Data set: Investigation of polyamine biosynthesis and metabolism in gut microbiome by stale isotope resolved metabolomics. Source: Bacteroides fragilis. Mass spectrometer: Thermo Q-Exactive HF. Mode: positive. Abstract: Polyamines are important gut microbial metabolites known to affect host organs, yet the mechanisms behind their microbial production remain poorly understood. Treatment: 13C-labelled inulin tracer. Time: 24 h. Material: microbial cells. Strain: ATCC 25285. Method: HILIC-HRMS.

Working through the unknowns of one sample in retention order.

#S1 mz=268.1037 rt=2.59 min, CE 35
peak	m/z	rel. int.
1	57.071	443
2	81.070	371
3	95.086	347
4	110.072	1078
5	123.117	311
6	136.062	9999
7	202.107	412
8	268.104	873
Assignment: Likely Adenosine, Nc1ncnc2c1ncn2C1OC(CO)C(O)C1O or a close isomer (C10H13N5O4, [M+H]+). Likely class: Purine nucleosides. Estimated probability 0.80.
Fragment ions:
57.071 C4H9+
110.072 C5H8N3+
136.062 C5H6N5+
268.104 precursor
Candidates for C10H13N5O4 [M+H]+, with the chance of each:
43% Adenosine, Nc1ncnc2c1ncn2C1OC(CO)C(O)C1O
57% something else

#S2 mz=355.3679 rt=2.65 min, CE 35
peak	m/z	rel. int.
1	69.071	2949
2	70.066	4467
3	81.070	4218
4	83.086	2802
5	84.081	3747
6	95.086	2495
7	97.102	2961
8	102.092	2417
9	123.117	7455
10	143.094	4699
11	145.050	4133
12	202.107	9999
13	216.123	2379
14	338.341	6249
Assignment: The ion is C22H47N2O+. Estimated probability 0.97.
Fragment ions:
69.071 C5H9+
70.066 C4H8N+
81.070 C6H9+
83.086 C6H11+
84.081 C5H10N+
95.086 C7H11+
97.102 C7H13+
102.092 C5H12NO+
123.117 C9H15+
338.341 C22H44NO+ (NH3 lost)

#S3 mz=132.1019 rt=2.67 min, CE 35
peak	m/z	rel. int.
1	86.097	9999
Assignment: [M+H]+ of C6H13NO2; a weak lead is Leucine, CC(C)CC(N)C(=O)O or something close to it. Likely class: Carboxylic acids and derivatives. Estimated probability 0.56.
Fragment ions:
86.097 C5H12N+ (CH2O2 lost)
Candidates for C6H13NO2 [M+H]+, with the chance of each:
56% Leucine, CC(C)CC(N)C(=O)O
8% Isoleucine, CCC(C)C(N)C(=O)O
36% something else

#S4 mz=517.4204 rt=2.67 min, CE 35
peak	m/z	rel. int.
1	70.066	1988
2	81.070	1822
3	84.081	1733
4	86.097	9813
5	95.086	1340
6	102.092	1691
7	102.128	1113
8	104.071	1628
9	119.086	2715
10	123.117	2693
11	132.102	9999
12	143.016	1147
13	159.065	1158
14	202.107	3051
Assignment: Fragments with one fitting formula: 132.102 C6H14NO2+, 123.117 C9H15+, 119.086 C9H11+, 104.071 C4H10NO2+, 102.128 C6H16N+, 102.092 C5H12NO+, 95.086 C7H11+, 86.097 C5H12N+, 84.081 C5H10N+, 81.070 C6H9+, 70.066 C4H8N+. Often a marker: 86.097 (leucine or isoleucine immonium), 84.081 (lysine or pipecolate immonium), 70.066 (proline immonium); isomers are possible. Tentative formulas, best first: C28H57N2O6+ 0.46. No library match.

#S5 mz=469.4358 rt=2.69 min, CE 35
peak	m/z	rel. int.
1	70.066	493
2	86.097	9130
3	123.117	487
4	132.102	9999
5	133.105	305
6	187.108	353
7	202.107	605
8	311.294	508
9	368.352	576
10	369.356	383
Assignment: Tentative composition C28H57N2O3+. Likely class: Carboxylic acids and derivatives. Estimated probability 0.87.
Fragment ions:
70.066 C4H8N+
86.097 C5H12N+
123.117 C9H15+
132.102 C6H14NO2+
311.294 C20H39O2+
368.352 C23H46NO2+

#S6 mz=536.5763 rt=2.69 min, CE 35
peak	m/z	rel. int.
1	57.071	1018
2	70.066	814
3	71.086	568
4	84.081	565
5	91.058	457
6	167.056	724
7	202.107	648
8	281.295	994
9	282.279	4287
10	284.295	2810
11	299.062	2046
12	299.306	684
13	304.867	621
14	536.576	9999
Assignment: Tentative composition C36H74NO+. This spectrum alone may not be enough to confirm it. Estimated probability 0.72.
Fragment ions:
57.071 C4H9+
70.066 C4H8N+
71.086 C5H11+
84.081 C5H10N+
282.279 C18H36NO+
284.295 C18H38NO+
536.576 precursor

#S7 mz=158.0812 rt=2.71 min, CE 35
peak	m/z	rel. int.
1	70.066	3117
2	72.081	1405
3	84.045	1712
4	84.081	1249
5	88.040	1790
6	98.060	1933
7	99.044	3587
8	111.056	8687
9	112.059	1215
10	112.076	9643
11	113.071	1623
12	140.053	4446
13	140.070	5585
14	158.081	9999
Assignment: C7H12NO3+; most likely C7H11NO3 as [M+H]+. No structure assigned. Estimated probability 0.75. The spectrum may be mixed.
Fragment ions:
70.066 C4H8N+ (C3H4O3 lost)
72.081 C4H10N+ (C3H2O3 lost)
84.045 C4H6NO+ (C3H6O2 lost)
84.081 C5H10N+ (C2H2O3 lost)
88.040 C3H6NO2+ (C4H6O lost)
98.060 C5H8NO+ (C2H4O2 lost)
99.044 C5H7O2+ (C2H5NO lost)
112.076 C6H10NO+ (CH2O2 lost)
140.070 C7H10NO2+ (H2O lost)
158.081 precursor

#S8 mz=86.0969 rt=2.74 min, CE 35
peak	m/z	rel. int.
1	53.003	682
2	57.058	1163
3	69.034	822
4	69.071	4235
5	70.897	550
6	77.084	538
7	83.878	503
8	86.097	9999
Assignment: Mass differences fit NH3 to 69.071. Fragments with one fitting formula: 69.071 C5H9+. Formula: undetermined. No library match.

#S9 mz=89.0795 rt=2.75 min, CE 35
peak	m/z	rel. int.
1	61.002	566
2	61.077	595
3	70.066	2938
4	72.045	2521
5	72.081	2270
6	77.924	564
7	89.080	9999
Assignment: Formula: undetermined. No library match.

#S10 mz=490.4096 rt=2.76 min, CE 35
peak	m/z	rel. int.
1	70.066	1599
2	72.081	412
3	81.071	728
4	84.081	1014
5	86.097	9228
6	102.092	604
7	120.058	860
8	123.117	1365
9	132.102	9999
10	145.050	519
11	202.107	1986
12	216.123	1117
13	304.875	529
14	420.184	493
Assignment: Tentative formulas, best first: C27H56NO6+ 0.89. If C27H56NO6+: main product ions: 216.123 C10H18NO4+, 202.107 C9H16NO4+, 145.050 C6H9O4+, 123.117 C9H15+, 81.071 C6H9+. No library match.

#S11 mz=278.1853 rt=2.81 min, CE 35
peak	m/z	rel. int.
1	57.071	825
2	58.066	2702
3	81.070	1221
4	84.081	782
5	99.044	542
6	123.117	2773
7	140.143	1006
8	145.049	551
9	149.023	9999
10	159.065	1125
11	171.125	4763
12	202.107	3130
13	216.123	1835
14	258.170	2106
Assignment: Fragments with one fitting formula: 140.143 C9H18N+, 123.117 C9H15+, 99.044 C5H7O2+, 84.081 C5H10N+, 81.070 C6H9+, 58.066 C3H8N+, 57.071 C4H9+. Formula: undetermined. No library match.

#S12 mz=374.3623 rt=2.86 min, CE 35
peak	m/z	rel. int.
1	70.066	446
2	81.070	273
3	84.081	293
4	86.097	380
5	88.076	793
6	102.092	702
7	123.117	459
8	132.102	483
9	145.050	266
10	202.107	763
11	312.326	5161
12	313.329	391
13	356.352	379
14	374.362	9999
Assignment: The ion is C22H48NO3+.

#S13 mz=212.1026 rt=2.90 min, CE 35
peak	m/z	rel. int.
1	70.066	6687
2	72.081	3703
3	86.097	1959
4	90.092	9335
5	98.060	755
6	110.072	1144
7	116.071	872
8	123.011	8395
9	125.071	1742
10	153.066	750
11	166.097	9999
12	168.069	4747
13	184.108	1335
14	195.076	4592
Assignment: Mass differences fit NH3 to 195.076, CH2O2 to 166.097. Fragments with one fitting formula: 166.097 C8H12N3O+, 125.071 C6H9N2O+, 116.071 C5H10NO2+, 110.072 C5H8N3+, 98.060 C5H8NO+, 90.092 C4H12NO+, 86.097 C5H12N+, 72.081 C4H10N+, 70.066 C4H8N+. Often a marker: 86.097 (leucine or isoleucine immonium), 70.066 (proline immonium); isomers are possible. Formula: undetermined. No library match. The spectrum may be mixed.

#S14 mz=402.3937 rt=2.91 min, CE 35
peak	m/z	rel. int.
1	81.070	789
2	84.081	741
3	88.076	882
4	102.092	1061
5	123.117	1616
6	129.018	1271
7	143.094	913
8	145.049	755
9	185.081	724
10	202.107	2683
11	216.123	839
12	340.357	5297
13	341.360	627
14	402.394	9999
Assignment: C24H52NO3+; most likely C24H51NO3 as [M+H]+. No structure assigned. Estimated probability 0.82.
Fragment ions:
81.070 C6H9+
84.081 C5H10N+
88.076 C4H10NO+
102.092 C5H12NO+
123.117 C9H15+
340.357 C22H46NO+ (C2H6O2 lost)
402.394 precursor
Candidates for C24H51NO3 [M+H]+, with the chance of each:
29% 2-[2-(2-hydroxyethoxy)ethyl-octadecylamino]ethanol, CCCCCCCCCCCCCCCCCCN(CCO)CCOCCO
71% something else

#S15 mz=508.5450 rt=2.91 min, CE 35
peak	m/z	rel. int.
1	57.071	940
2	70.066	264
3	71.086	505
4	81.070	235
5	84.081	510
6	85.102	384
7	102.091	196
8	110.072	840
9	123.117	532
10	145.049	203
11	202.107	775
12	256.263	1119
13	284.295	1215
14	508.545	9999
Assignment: C34H70NO+; most likely C34H69NO as [M+H]+. No structure assigned. Estimated probability 0.73.
Fragment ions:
57.071 C4H9+
70.066 C4H8N+
71.086 C5H11+
81.070 C6H9+
84.081 C5H10N+
85.102 C6H13+
102.091 C5H12NO+
123.117 C9H15+
256.263 C16H34NO+
284.295 C18H38NO+
508.545 precursor

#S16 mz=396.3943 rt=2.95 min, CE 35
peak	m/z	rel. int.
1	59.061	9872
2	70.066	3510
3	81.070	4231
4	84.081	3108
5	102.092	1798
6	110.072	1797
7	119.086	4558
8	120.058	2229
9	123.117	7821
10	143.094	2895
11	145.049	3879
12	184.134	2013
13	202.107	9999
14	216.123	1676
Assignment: Tentative composition C24H50N3O+. Another ion of the same compound would help confirm this. Estimated probability 0.84.
Fragment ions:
59.061 C2H7N2+
70.066 C4H8N+
81.070 C6H9+
84.081 C5H10N+
102.092 C5H12NO+
110.072 C5H8N3+
119.086 C9H11+
120.058 C8H8O+•
123.117 C9H15+

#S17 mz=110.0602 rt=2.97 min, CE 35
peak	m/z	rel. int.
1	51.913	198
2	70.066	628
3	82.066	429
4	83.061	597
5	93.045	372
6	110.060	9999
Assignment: Tentative composition C6H8NO+. May be an in-source fragment.

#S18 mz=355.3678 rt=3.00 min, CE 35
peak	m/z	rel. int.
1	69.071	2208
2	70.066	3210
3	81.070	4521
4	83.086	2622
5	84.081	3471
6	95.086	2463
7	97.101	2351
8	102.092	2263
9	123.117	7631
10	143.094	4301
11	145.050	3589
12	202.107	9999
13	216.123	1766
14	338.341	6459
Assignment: The ion is C22H47N2O+.

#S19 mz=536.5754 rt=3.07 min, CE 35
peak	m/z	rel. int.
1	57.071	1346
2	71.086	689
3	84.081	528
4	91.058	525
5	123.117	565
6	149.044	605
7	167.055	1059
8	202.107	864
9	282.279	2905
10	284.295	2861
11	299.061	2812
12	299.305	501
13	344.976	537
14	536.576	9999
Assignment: Fragments with one fitting formula: 123.117 C9H15+, 84.081 C5H10N+, 71.086 C5H11+, 57.071 C4H9+. Often a marker: 84.081 (lysine or pipecolate immonium); isomers are possible. Formula: undetermined. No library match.

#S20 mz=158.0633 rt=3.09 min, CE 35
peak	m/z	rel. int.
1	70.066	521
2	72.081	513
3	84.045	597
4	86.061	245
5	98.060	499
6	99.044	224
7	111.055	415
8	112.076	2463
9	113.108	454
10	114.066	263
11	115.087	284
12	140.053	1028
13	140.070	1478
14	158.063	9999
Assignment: C7H12NOS+; most likely C7H11NOS as [M+H]+. No structure assigned. Estimated probability 0.76. The spectrum may be mixed.
Fragment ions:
70.066 C4H8N+ (C3H4OS lost)
72.081 C4H10N+ (C3H2OS lost)
84.045 C4H6NO+ (C3H6S lost)
86.061 C4H8NO+ (C3H4S lost)
98.060 C5H8NO+ (C2H4S lost)
112.076 C6H10NO+ (CH2S lost)
140.053 C7H10NS+ (H2O lost)
158.063 precursor

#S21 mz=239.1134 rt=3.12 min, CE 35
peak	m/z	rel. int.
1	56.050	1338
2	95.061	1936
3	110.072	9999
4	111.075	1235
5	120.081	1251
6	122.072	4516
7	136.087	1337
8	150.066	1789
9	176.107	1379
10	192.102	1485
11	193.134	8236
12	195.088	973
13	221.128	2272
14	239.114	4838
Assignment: Tentative composition C10H15N4O3+. Estimated probability 0.77.
Fragment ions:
56.050 C3H6N+
95.061 C5H7N2+
110.072 C5H8N3+
120.081 C8H10N+
122.072 C6H8N3+
136.087 C7H10N3+
150.066 C7H8N3O+ (C3H7NO2 lost)
176.107 C9H12N4+•
192.102 C9H12N4O+•
195.088 C8H11N4O2+ (C2H4O lost)
239.114 precursor

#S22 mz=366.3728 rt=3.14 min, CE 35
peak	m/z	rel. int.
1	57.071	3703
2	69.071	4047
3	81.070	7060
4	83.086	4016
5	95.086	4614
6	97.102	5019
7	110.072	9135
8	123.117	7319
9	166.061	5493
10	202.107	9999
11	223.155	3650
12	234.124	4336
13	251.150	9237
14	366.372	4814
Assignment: Tentative composition C24H48NO+. Estimated probability 0.77.
Fragment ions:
57.071 C4H9+
69.071 C5H9+
81.070 C6H9+
83.086 C6H11+
95.086 C7H11+
97.102 C7H13+
123.117 C9H15+
366.372 precursor

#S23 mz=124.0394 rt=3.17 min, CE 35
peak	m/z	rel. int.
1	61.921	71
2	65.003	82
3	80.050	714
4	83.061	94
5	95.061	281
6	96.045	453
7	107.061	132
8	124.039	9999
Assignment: Tentatively nicotinic acid, O=C(O)c1cccnc1 (C6H5NO2, [M+H]+). Likely class: Pyridines and derivatives. Estimated probability 0.57.
Fragment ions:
65.003 C4HO+ (C2H5NO lost)
80.050 C5H6N+ (CO2 lost)
96.045 C5H6NO+ (CO lost)
124.039 precursor
Candidates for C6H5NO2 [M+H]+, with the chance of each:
57% nicotinic acid, O=C(O)c1cccnc1
16% Isonicotinic acid, O=C(O)c1ccncc1
3% 1H-azepine-2,5-dione, O=c1cc[nH]c(=O)cc1
24% something else

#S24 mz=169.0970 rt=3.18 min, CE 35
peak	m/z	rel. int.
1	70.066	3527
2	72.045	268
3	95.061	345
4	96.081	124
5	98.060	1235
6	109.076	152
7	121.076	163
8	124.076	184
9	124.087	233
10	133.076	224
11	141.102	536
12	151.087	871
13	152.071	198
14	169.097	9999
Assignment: Tentatively Cyclo(-Ala-Pro), CC1N=C(O)C2CCCN2C1=O (C8H12N2O2, [M+H]+). Estimated probability 0.67.
Fragment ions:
70.066 C4H8N+ (C4H5NO2 lost)
72.045 C3H6NO+ (C5H7NO lost)
95.061 C5H7N2+ (C3H6O2 lost)
98.060 C5H8NO+ (C3H5NO lost)
109.076 C6H9N2+ (C2H4O2 lost)
121.076 C7H9N2+ (CH4O2 lost)
124.076 C7H10NO+ (CH3NO lost)
133.076 C8H9N2+ (2 H2O lost)
141.102 C7H13N2O+ (CO lost)
151.087 C8H11N2O+ (H2O lost)
152.071 C8H10NO2+ (NH3 lost)
169.097 precursor
Candidates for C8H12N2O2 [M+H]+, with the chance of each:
67% Cyclo(-Ala-Pro), CC1N=C(O)C2CCCN2C1=O
4% N-prop-2-enoylpyrrolidine-2-carboxamide, C=CC(=O)NC(=O)C1CCCN1
29% something else

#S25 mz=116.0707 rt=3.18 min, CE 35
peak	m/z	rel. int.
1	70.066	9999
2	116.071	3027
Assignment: [M+H]+ of C5H9NO2; a weak lead is Proline, O=C(O)C1CCCN1 or something close to it. Likely class: Carboxylic acids and derivatives. Estimated probability 0.52.
Fragment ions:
70.066 C4H8N+ (CH2O2 lost)
116.071 precursor
Candidates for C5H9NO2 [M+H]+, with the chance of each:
22% Proline, O=C(O)C1CCCN1
78% something else

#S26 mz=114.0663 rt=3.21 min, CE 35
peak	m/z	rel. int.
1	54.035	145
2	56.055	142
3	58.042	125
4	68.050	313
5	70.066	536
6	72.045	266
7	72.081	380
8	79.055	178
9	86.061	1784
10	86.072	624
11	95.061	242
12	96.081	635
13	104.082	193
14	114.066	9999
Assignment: The ion is C4H8N3O+.

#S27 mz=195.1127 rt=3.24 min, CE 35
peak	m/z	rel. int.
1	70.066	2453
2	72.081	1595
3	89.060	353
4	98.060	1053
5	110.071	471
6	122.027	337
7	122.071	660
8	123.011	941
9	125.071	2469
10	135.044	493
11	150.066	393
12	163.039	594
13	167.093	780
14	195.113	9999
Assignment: Tentative composition C10H15N2O2+. Estimated probability 0.90.
Fragment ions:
70.066 C4H8N+
72.081 C4H10N+
98.060 C5H8NO+ (C5H7NO lost)
125.071 C6H9N2O+ (C4H6O lost)
135.044 C8H7O2+ (C2H8N2 lost)
195.113 precursor
Candidates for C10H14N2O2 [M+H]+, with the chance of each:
14% O=C1C2CCCN2C(=O)C2CCCN12
86% something else

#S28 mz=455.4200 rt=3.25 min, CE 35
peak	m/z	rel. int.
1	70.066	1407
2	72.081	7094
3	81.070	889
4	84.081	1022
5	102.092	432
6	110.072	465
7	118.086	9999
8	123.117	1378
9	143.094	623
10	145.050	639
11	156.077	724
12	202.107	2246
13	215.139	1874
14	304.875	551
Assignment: Tentative formulas, best first: C27H55N2O3+ 0.67. Top candidate: [M+H]+ of C27H54N2O3. If C27H55N2O3+: main product ions: 215.139 C10H19N2O3+, 123.117 C9H15+, 118.086 C5H12NO2+, 102.092 C5H12NO+, 84.081 C5H10N+, 81.070 C6H9+, 72.081 C4H10N+, 70.066 C4H8N+. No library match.

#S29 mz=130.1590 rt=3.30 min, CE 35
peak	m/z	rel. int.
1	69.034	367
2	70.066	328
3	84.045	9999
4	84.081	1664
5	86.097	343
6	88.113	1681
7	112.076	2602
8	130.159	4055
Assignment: The ion is C8H20N+. Much of the strong signal is not assigned to this ion. The spectrum may be mixed.
